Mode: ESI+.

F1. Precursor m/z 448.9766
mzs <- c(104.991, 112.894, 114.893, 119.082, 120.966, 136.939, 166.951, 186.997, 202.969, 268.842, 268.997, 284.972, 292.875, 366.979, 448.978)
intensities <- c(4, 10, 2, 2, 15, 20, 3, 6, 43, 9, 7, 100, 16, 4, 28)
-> Reads as inorganic or metal-containing ion. (p = 0.80). Observed at 0.4 min.

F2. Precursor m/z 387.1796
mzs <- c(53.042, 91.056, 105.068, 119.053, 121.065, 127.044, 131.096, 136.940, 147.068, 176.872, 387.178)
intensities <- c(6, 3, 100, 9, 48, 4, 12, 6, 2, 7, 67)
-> Ion formula C22H27O6+; adduct and structure open. This scan alone may not settle the call. Observed at 0.5 min.

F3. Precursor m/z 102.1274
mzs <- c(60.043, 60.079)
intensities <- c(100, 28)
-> Tentative composition C6H16N+. Much of the strong signal is not assigned to this ion. Observed at 0.1 min.

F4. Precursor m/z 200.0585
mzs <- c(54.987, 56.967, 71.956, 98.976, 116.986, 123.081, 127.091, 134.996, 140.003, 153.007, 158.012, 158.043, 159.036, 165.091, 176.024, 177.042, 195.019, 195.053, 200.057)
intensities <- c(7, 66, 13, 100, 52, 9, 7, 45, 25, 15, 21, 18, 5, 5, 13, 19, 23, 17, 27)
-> Likely calcium adduct ion: CaC7H14NO3+. (p = 0.80). Observed at 0.2 min.

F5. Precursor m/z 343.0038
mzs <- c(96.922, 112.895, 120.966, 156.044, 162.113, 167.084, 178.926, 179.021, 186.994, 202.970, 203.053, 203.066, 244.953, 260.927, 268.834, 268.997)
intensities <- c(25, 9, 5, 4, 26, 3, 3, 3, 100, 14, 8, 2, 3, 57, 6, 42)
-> Reads as inorganic or metal-containing ion. This scan alone may not settle the call. (p = 0.59). Observed at 0.4 min.

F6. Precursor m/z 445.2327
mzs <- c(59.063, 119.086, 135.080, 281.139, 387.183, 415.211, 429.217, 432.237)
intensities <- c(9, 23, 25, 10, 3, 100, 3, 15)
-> Small ions: 119.086 C9H11+. Ranked ion formulas (unconfirmed): C24H33N2O6+, score 0.19. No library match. Observed at 0.5 min.

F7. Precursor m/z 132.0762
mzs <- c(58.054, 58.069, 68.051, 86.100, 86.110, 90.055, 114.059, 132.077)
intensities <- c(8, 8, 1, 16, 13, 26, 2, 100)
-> Ion formula C4H10N3O2+; adduct and structure open. This scan alone may not settle the call. Observed at 0.4 min.

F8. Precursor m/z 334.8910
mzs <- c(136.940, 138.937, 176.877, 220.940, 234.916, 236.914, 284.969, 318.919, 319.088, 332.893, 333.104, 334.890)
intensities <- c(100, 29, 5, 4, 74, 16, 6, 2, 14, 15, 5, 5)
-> Reads as inorganic or metal-containing ion. (p = 0.80). Observed at 0.5 min.

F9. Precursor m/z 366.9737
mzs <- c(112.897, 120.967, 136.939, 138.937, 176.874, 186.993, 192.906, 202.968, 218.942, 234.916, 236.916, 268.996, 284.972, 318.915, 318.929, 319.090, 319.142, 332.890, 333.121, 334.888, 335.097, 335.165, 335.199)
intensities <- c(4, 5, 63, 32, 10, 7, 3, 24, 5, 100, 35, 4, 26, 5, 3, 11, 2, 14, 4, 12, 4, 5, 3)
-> Reads as inorganic or metal-containing ion. (p = 0.80). Observed at 0.5 min.

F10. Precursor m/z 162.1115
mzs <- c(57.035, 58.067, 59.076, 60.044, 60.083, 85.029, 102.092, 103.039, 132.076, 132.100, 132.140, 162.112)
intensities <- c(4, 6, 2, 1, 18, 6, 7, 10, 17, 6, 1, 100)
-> Ion formula C7H16NO3+; adduct and structure open. Observed at 0.4 min.

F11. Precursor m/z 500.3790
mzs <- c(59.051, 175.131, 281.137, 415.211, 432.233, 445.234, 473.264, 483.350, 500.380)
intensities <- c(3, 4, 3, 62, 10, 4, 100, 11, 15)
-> Tentative composition C24H54NO9+. Much of the strong signal is not assigned to this ion. Observed at 0.5 min.

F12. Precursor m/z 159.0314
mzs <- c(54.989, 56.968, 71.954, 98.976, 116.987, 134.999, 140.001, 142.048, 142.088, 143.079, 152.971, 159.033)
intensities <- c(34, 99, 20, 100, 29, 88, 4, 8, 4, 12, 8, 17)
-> Reads as inorganic or metal-containing ion. (p = 0.80). Observed at 0.2 min.

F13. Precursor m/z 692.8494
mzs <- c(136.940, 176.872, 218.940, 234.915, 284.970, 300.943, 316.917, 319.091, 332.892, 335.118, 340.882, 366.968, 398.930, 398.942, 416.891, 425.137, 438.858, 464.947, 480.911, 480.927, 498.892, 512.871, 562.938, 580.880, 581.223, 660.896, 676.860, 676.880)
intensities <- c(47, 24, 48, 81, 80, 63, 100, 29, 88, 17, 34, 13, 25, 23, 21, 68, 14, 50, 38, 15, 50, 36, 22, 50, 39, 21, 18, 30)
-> Reads as inorganic or metal-containing ion. This scan alone may not settle the call. (p = 0.71). Observed at 0.5 min.

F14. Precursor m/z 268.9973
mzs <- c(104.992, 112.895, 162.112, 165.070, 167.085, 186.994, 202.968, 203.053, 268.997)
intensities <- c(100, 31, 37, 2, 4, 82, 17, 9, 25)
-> Likely salt cluster ion: C6H9O6Na4+. (p = 0.97). Observed at 0.4 min.

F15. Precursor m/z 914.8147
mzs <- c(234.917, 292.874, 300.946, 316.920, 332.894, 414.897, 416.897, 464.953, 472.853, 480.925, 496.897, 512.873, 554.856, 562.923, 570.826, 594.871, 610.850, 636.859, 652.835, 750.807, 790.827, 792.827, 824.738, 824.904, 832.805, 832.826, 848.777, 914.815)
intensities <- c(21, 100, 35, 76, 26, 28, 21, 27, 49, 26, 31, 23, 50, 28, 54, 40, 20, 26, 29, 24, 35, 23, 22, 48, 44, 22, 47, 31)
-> Tentative composition C58H108NO6+. Much of the strong signal is not assigned to this ion. Observed at 0.4 min.

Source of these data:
Organism: Homo sapiens
Material: plasma
Title: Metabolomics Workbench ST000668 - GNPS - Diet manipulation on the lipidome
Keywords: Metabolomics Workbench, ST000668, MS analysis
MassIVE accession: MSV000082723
